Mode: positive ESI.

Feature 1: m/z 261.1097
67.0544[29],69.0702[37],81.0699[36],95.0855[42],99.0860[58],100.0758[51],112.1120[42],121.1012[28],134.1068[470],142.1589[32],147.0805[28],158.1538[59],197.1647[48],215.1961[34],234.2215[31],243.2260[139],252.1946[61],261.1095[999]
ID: Likely formula C13H18O4 ([M+Na]+, ion C13H18NaO4+). This scan alone may not settle the call. (p = 0.71). RT 257 s.
Peaks: 67.0544 C5H7+ | 69.0702 C5H9+ | 81.0699 C6H9+ | 95.0855 C7H11+ | 121.1012 C9H13+ | 147.0805 C10H11O+ | 261.1095 C13H18NaO4+ precursor

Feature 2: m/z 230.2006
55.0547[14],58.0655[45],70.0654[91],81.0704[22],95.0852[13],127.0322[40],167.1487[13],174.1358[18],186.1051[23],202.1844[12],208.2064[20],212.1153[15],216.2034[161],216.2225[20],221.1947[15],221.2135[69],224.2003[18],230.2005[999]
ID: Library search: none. No confident formula. RT 259 s.

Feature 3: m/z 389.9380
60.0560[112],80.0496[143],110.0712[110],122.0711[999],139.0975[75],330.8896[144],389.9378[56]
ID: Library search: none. No confident formula. Small ions: 139.0975 C6H11N4+, 122.0711 C6H8N3+, 110.0712 C5H8N3+, 80.0496 C5H6N+. RT 262 s.

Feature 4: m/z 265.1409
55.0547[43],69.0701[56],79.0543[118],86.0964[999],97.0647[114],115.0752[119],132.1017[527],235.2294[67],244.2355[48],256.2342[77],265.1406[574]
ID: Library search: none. No confident formula. Small ions: 132.1017 C6H14NO2+, 115.0752 C6H11O2+, 97.0647 C6H9O+, 86.0964 C5H12N+, 79.0543 C6H7+, 69.0701 C5H9+. Possible markers: 86.0964 (leucine or isoleucine immonium). RT 263 s.

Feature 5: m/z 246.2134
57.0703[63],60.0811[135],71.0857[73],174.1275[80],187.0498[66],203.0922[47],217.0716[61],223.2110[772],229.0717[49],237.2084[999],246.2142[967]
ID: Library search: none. No confident formula. RT 263 s.

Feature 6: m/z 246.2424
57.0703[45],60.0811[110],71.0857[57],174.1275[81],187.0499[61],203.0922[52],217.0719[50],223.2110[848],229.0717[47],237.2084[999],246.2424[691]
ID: The ion is C14H32NO2+. This scan alone may not settle the call. RT 264 s.

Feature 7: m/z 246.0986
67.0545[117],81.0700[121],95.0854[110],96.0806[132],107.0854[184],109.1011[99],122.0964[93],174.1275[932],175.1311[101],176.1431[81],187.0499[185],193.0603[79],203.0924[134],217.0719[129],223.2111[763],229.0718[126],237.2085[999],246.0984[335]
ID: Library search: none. No confident formula. Neutral losses: NH3 to 229.0718, HNCO to 203.0924. Small ions: 122.0964 C8H12N+, 109.1011 C8H13+, 107.0854 C8H11+, 96.0806 C6H10N+, 95.0854 C7H11+, 81.0700 C6H9+, 67.0545 C5H7+. RT 271 s.

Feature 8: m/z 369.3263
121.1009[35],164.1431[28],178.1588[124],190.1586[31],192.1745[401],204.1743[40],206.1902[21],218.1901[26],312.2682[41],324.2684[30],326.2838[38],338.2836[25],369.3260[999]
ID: Likely formula C25H40N2 ([M+H]+, ion C25H41N2+). (p = 0.75). RT 271 s.
Possible structures for C25H40N2 [M+H]+ (probability): 0.13 Haliclonadiamine, C1=CC2C(CC3CCCCC32)NCCCNC2CC3CCCCC3C2C=C1 | 0.87 something else
Peaks: 121.1009 C9H13+ | 164.1431 C11H18N+ | 178.1588 C12H20N+ | 190.1586 C13H20N+ | 192.1745 C13H22N+ | 204.1743 C14H22N+ | 206.1902 C14H24N+ | 218.1901 C15H24N+ | 312.2682 C22H34N+ (loss of C3H7N) | 324.2684 C23H34N+ (loss of C2H7N) | 326.2838 C23H36N+ (loss of C2H5N) | 338.2836 C24H36N+ (loss of CH5N) | 369.3260 C25H41N2+ precursor

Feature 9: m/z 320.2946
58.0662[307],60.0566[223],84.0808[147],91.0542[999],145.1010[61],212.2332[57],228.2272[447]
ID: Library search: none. No confident formula. Small ions: 91.0542 C7H7+, 84.0808 C5H10N+. Possible markers: 91.0542 (benzyl or tropylium). RT 272 s.

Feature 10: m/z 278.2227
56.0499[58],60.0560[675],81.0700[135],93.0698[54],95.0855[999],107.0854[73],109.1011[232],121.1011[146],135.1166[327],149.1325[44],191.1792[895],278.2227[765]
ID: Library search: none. Candidate ion formulas, none certain: C16H28N3O+ (score 0.59, explains 98%). The first would be C16H27N3O as [M+H]+. If C16H28N3O+: main product ions: 191.1792 C14H23+, 149.1325 C11H17+, 135.1166 C10H15+, 121.1011 C9H13+, 109.1011 C8H13+, 107.0854 C8H11+, 95.0855 C7H11+, 93.0698 C7H9+, 81.0700 C6H9+, 56.0499 C3H6N+. RT 278 s.

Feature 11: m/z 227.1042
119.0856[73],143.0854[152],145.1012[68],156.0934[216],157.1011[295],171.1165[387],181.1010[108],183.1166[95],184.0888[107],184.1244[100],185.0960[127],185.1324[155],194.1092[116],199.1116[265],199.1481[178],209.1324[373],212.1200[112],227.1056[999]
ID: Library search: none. No confident formula. Small ions: 171.1165 C13H15+, 157.1011 C12H13+, 145.1012 C11H13+, 143.0854 C11H11+, 119.0856 C9H11+. RT 284 s.

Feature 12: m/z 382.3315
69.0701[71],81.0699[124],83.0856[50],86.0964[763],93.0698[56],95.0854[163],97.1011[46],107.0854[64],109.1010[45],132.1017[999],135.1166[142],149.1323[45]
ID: Likely formula C23H43NO3 ([M+H]+, ion C23H44NO3+). (p = 0.94). RT 286 s.
Peaks: 69.0701 C5H9+ | 81.0699 C6H9+ | 83.0856 C6H11+ | 86.0964 C5H12N+ | 93.0698 C7H9+ | 95.0854 C7H11+ | 97.1011 C7H13+ | 107.0854 C8H11+ | 109.1010 C8H13+ | 132.1017 C6H14NO2+ | 135.1166 C10H15+ | 149.1323 C11H17+

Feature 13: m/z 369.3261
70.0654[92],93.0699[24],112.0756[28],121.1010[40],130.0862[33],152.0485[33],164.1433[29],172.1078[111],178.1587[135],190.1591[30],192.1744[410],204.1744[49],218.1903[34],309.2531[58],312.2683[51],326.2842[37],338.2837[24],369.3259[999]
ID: Likely formula C25H40N2 ([M+H]+, ion C25H41N2+). (p = 0.71). RT 294 s.
Possible structures for C25H40N2 [M+H]+ (probability): 0.13 Haliclonadiamine, C1=CC2C(CC3CCCCC32)NCCCNC2CC3CCCCC3C2C=C1 | 0.87 something else
Peaks: 70.0654 C4H8N+ | 93.0699 C7H9+ | 121.1010 C9H13+ | 164.1433 C11H18N+ | 178.1587 C12H20N+ | 190.1591 C13H20N+ | 192.1744 C13H22N+ | 204.1744 C14H22N+ | 218.1903 C15H24N+ | 312.2683 C22H34N+ (loss of C3H7N) | 326.2842 C23H36N+ (loss of C2H5N) | 338.2837 C24H36N+ (loss of CH5N) | 369.3259 C25H41N2+ precursor

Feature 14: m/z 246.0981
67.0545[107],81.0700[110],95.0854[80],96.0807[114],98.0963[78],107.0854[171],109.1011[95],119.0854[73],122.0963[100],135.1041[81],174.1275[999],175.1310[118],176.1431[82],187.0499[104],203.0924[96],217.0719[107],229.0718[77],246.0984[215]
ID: Likely formula C11H11N5O2 ([M+H]+, ion C11H12N5O2+). RT 295 s.

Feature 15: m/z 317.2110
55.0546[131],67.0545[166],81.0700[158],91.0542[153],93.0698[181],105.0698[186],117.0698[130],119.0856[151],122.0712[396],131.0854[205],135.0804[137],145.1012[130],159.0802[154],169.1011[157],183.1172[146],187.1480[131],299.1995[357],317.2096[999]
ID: The ion is C20H29O3+. (p = 1.00). RT 296 s.
Peaks: 55.0546 C4H7+ | 67.0545 C5H7+ | 81.0700 C6H9+ | 91.0542 C7H7+ | 93.0698 C7H9+ | 105.0698 C8H9+ | 117.0698 C9H9+ | 119.0856 C9H11+ | 131.0854 C10H11+ | 135.0804 C9H11O+ | 145.1012 C11H13+ | 159.0802 C11H11O+ | 169.1011 C13H13+ | 183.1172 C14H15+ | 187.1480 C14H19+ | 299.1995 C20H27O2+ (loss of H2O) | 317.2096 C20H29O3+ precursor

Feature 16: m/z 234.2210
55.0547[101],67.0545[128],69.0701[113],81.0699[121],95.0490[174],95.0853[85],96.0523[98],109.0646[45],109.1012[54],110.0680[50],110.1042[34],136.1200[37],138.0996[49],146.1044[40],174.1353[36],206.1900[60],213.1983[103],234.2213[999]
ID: Ion formula probably C16H28N+. The call may need more than this one scan. RT 298 s.

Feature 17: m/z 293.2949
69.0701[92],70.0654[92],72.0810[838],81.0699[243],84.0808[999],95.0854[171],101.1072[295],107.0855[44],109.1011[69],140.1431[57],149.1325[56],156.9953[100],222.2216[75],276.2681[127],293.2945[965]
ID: Tentatively CC(C)=CCCC(C)=CCCC(C)=CCNCCCCN or a related isomer (C19H36N2, [M+H]+). (p = 0.52). RT 302 s.
Possible structures for C19H36N2 [M+H]+ (probability): 0.36 CC(C)=CCCC(C)=CCCC(C)=CCNCCCCN | 0.64 something else
Peaks: 69.0701 C5H9+ | 70.0654 C4H8N+ | 72.0810 C4H10N+ | 81.0699 C6H9+ | 84.0808 C5H10N+ | 95.0854 C7H11+ | 101.1072 C5H13N2+ | 107.0855 C8H11+ | 109.1011 C8H13+ | 140.1431 C9H18N+ | 149.1325 C11H17+ | 222.2216 C15H28N+ (loss of C4H9N) | 276.2681 C19H34N+ (loss of NH3) | 293.2945 C19H37N2+ precursor

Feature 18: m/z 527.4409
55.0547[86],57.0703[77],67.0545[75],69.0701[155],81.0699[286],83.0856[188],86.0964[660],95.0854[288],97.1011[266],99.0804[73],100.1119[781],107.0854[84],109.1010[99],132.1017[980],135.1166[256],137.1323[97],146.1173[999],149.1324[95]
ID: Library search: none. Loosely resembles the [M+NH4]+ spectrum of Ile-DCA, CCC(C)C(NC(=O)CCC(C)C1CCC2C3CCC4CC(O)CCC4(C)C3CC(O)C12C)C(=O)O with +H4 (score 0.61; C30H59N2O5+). Candidate ion formulas, none certain: C30H59N2O5+ (score 0.82, explains 100%). If C30H59N2O5+: main product ions: 149.1324 C11H17+, 146.1173 C7H16NO2+, 137.1323 C10H17+, 135.1166 C10H15+, 132.1017 C6H14NO2+, 109.1010 C8H13+, 107.0854 C8H11+, 100.1119 C6H14N+, 99.0804 C6H11O+, 97.1011 C7H13+, 95.0854 C7H11+, 86.0964 C5H12N+, 83.0856 C6H11+, 81.0699 C6H9+, 69.0701 C5H9+, 67.0545 C5H7+, 57.0703 C4H9+, 55.0547 C4H7+. RT 303 s.

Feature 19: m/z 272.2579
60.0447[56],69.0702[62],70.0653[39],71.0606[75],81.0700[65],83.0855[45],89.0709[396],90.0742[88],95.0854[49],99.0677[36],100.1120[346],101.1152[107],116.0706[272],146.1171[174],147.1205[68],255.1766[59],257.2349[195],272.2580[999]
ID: Ion formula probably C16H34NO2+. (p = 0.63). RT 305 s.
Peaks: 60.0447 C2H6NO+ | 69.0702 C5H9+ | 70.0653 C4H8N+ | 81.0700 C6H9+ | 83.0855 C6H11+ | 95.0854 C7H11+ | 100.1120 C6H14N+ | 116.0706 C5H10NO2+ | 146.1171 C7H16NO2+ | 272.2580 C16H34NO2+ precursor

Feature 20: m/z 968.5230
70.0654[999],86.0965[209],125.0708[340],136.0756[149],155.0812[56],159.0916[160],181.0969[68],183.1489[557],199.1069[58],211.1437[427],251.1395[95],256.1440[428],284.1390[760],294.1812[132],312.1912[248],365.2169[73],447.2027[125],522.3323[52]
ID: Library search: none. No confident formula. Small ions: 159.0916 C10H11N2+, 155.0812 C7H11N2O2+, 136.0756 C8H10NO+, 125.0708 C6H9N2O+, 86.0965 C5H12N+, 70.0654 C4H8N+. Possible markers: 159.0916 (tryptophan immonium), 86.0965 (leucine or isoleucine immonium), 70.0654 (proline immonium). RT 305 s.

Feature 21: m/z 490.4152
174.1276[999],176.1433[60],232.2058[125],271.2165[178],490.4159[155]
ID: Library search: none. Candidate ion formulas, none certain: C33H52N3+ (score 0.65, explains 100%). The first would be C33H51N3 as [M+H]+. If C33H52N3+: fragment formulas: 271.2165 C18H27N2+, 232.2058 C16H26N+, 176.1433 C12H18N+, 174.1276 C12H16N+. RT 307 s.

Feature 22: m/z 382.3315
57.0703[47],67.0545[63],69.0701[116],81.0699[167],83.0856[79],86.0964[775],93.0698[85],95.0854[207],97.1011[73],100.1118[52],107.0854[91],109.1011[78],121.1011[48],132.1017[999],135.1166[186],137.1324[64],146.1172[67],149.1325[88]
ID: Tentatively the lipid FA 17:1 amide of leucine (C23H43NO3, [M+H]+). (p = 0.51). RT 309 s.
Peaks: 57.0703 C4H9+ | 67.0545 C5H7+ | 69.0701 C5H9+ | 81.0699 C6H9+ | 83.0856 C6H11+ | 86.0964 C5H12N+ | 93.0698 C7H9+ | 95.0854 C7H11+ | 97.1011 C7H13+ | 100.1118 C6H14N+ | 107.0854 C8H11+ | 109.1011 C8H13+ | 121.1011 C9H13+ | 132.1017 C6H14NO2+ | 135.1166 C10H15+ | 137.1324 C10H17+ | 146.1172 C7H16NO2+ | 149.1325 C11H17+

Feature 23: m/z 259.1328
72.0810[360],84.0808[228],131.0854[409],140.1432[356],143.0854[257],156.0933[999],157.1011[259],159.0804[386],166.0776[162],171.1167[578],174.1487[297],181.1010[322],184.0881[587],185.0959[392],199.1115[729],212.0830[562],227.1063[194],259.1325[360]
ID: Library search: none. No confident formula. Neutral losses: CH4O to 227.1063, C2H4O2 to 199.1115. Small ions: 171.1167 C13H15+, 157.1011 C12H13+, 143.0854 C11H11+, 140.1432 C9H18N+, 131.0854 C10H11+, 84.0808 C5H10N+, 72.0810 C4H10N+. Possible markers: 84.0808 (lysine or pipecolate immonium). RT 309 s.

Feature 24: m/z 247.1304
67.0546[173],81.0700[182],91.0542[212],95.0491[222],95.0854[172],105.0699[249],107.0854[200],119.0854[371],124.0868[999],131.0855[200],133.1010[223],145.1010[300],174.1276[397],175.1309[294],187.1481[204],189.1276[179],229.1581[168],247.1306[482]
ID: The ion is C13H20NaO3+. This ion alone may not settle the call. (p = 0.95). RT 310 s.
Peaks: 67.0546 C5H7+ | 81.0700 C6H9+ | 91.0542 C7H7+ | 95.0491 C6H7O+ | 95.0854 C7H11+ | 105.0699 C8H9+ | 107.0854 C8H11+ | 119.0854 C9H11+ | 131.0855 C10H11+ | 133.1010 C10H13+ | 145.1010 C11H13+ | 189.1276 C13H17O+ (loss of H3NaO2) | 247.1306 C13H20NaO3+ precursor

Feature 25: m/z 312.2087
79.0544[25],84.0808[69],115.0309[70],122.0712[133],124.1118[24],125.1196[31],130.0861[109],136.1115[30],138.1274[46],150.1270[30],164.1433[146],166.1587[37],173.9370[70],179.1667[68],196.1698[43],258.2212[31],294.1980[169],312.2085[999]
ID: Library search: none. No confident formula. Neutral losses: H2O to 294.1980. Small ions: 166.1587 C11H20N+, 164.1433 C11H18N+, 138.1274 C9H16N+, 136.1115 C9H14N+, 124.1118 C8H14N+, 122.0712 C6H8N3+, 84.0808 C5H10N+, 79.0544 C6H7+. Possible markers: 84.0808 (lysine or pipecolate immonium). RT 310 s.

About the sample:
Source given for the study: environmental samples
Instrument: Q Exactive
Sample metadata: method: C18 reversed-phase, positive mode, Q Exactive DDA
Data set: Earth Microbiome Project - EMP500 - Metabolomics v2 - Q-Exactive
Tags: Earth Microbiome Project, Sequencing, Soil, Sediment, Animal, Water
